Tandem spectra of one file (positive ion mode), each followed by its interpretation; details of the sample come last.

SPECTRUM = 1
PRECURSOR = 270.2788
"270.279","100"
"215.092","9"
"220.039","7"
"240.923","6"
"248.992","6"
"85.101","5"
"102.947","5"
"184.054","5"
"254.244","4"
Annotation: Ion formula probably C17H36NO+. This scan alone may not settle the call. Retention 10.1 min.

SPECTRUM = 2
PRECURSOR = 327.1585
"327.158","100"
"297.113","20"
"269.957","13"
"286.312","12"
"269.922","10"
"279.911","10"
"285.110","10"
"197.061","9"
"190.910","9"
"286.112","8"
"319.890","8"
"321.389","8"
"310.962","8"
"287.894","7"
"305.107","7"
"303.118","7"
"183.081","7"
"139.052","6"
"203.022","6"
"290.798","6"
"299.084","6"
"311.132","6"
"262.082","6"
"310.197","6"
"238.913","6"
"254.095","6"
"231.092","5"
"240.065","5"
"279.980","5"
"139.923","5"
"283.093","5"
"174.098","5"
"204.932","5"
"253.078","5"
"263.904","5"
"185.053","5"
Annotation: Ion formula probably C20H23O4+. Retention 9.8 min.

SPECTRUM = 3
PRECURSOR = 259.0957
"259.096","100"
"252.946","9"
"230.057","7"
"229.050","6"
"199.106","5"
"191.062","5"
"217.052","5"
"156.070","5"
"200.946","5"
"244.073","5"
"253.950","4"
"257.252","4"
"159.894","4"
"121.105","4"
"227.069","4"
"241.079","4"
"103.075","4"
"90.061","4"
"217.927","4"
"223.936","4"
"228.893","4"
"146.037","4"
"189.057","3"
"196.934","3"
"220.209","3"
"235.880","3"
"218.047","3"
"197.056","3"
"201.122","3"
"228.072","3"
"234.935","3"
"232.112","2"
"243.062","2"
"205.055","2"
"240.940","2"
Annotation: Ion formula C15H15O4+; adduct and structure open. This scan alone may not settle the call. Retention 10.1 min.

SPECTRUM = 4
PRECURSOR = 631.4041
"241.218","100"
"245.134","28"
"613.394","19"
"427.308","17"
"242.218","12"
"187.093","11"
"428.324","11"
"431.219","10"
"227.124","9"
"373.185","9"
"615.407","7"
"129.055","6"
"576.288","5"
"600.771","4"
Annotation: Ion formula probably C33H59O11+. Another ion of the same compound would help confirm this. Retention 10.0 min.

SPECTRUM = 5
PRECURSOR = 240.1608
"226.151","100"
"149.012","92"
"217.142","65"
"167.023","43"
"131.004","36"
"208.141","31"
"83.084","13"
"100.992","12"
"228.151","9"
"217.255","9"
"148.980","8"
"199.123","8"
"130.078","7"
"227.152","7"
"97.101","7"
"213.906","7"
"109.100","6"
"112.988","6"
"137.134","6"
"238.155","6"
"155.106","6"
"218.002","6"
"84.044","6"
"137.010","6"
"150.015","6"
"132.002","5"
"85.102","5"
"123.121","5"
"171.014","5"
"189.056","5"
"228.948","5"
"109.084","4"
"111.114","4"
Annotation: Low-mass fragments fit 97.101 C7H13+, 85.102 C6H13+, 84.044 C4H6NO+. Retention 10.4 min.

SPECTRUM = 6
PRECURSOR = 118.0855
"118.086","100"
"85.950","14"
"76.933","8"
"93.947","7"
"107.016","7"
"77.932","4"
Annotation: Ion formula C5H12NO2+; adduct and structure open. This scan alone may not settle the call. Retention 10.2 min.

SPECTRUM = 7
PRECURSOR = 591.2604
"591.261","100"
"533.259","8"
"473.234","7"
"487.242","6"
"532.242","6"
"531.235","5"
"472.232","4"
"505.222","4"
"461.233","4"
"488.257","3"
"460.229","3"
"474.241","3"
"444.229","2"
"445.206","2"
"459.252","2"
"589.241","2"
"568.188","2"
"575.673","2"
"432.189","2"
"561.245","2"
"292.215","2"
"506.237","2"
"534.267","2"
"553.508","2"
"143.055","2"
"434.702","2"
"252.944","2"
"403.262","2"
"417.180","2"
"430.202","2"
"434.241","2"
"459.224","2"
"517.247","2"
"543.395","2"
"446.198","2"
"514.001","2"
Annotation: Precursor loses CH2O to 561.245, C2H4O2 to 531.235. Retention 9.8 min.

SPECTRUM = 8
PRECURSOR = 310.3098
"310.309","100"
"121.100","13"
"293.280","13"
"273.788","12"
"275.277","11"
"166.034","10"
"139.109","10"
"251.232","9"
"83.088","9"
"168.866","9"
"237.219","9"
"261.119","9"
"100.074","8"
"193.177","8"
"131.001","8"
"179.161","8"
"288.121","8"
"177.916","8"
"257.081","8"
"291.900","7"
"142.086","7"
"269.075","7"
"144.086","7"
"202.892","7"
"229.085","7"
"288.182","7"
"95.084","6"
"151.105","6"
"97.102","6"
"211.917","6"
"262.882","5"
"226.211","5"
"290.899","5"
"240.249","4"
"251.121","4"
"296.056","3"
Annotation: Ion formula probably C20H40NO+. Retention 10.4 min.

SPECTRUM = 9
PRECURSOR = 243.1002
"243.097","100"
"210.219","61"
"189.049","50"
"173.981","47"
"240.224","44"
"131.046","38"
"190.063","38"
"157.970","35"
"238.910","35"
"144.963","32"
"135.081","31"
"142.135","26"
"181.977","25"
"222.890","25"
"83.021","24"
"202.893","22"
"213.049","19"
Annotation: Ion formula C15H15O3+; adduct and structure open. This scan alone may not settle the call. Retention 9.9 min.

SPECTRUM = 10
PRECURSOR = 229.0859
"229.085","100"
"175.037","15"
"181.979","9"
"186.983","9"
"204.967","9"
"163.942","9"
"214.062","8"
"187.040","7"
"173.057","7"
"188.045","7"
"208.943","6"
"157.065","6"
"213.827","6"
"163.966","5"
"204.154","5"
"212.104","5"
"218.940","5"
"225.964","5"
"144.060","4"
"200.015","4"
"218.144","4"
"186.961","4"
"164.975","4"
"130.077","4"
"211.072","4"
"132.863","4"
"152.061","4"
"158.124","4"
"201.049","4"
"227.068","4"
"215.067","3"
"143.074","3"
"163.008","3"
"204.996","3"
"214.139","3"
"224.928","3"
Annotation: Ion formula C14H13O3+; adduct and structure open. Retention 10.1 min.

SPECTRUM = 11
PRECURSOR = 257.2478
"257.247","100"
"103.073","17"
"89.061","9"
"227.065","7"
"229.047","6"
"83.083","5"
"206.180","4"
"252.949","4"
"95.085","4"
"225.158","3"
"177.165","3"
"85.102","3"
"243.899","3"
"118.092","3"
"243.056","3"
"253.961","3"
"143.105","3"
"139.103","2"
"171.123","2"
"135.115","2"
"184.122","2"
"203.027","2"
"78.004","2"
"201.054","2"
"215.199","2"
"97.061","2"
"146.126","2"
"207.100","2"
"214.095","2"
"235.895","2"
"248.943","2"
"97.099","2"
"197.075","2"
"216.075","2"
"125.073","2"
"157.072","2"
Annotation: Ion formula probably C16H33O2+. Retention 10.1 min.

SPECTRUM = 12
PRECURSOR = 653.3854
"653.385","100" "C33H58NaO11+ precursor"
"413.177","15"
"241.218","7"
"449.289","7"
"414.180","6"
"409.259","5" "C23H37O6+"
"245.138","4" "C12H21O5+"
"453.209","3" "C21H34NaO9+"
"450.281","3"
"650.157","2"
"267.120","2"
"422.252","2"
"595.340","2"
"396.829","2"
"405.855","2"
"373.218","2"
"415.192","2"
"456.815","2"
"504.829","2"
"387.921","2"
"606.043","2"
"445.767","1"
"279.217","1" "C14H31O5+"
"455.222","1"
"531.932","1"
"549.136","1"
"243.051","1" "C10H11O7+"
"282.814","1"
"165.171","1"
"185.068","1"
"344.825","1"
"414.117","1"
"443.776","1"
"198.184","1"
"437.360","1"
"479.773","1"
Annotation: C33H58NaO11+; most likely C33H58O11 as [M+Na]+. No structure assigned. This scan alone may not settle the call. Estimated probability 0.83. Retention 10.0 min.

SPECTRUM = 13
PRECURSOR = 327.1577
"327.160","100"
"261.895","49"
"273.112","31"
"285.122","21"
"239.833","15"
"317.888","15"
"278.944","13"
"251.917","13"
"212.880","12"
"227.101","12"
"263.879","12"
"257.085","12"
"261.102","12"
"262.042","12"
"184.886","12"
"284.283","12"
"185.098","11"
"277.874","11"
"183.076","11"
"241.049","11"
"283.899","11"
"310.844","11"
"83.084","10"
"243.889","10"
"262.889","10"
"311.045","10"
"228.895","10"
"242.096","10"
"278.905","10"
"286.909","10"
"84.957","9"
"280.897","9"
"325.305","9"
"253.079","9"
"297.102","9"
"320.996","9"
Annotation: Ion formula probably C20H23O4+. This scan alone may not settle the call. Some main peaks are unassigned, so the spectrum may be mixed. Retention 10.3 min.

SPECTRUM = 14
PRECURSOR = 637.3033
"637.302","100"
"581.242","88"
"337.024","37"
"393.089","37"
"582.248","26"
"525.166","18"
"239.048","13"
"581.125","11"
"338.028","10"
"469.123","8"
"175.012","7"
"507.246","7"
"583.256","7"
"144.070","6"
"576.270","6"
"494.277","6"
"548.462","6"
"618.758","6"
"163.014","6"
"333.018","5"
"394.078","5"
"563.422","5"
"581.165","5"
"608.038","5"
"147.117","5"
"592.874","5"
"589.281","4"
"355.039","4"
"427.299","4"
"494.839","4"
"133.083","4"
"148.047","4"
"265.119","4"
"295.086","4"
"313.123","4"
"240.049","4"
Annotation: Ion formula probably C23H46N6NaO13+. This scan alone may not settle the call. Retention 10.0 min.

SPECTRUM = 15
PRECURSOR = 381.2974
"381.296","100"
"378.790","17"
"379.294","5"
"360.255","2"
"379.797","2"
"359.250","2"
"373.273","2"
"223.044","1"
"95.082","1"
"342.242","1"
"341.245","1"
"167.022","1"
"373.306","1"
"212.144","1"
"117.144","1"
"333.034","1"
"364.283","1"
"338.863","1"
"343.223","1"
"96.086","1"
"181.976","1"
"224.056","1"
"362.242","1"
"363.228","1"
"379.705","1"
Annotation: Ion formula C21H42NaO4+; adduct and structure open. Another ion of the same compound would help confirm this. Retention 10.4 min.

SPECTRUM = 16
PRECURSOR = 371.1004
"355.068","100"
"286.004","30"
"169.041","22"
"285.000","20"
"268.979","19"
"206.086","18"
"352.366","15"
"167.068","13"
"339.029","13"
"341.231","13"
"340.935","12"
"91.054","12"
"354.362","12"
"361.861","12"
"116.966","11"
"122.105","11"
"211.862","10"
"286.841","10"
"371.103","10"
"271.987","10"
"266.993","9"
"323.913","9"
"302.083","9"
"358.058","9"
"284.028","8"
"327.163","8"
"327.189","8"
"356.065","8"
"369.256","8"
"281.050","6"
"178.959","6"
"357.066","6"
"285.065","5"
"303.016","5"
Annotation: Reads as siloxane background ion. This scan alone may not settle the call. Estimated probability 0.93. Retention 10.2 min.

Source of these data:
Sample origin: Citrus sinensis
Mass spectrometer: maXis 4G
Preparation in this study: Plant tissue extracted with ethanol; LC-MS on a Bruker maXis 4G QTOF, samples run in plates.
This injection: material: Budwood; health: Sick; strain: Ruby Red; genotype: rootstock: 897 (Cleo x Flying Dragon Trifoliate); hlb disease rating: 4.5
Study: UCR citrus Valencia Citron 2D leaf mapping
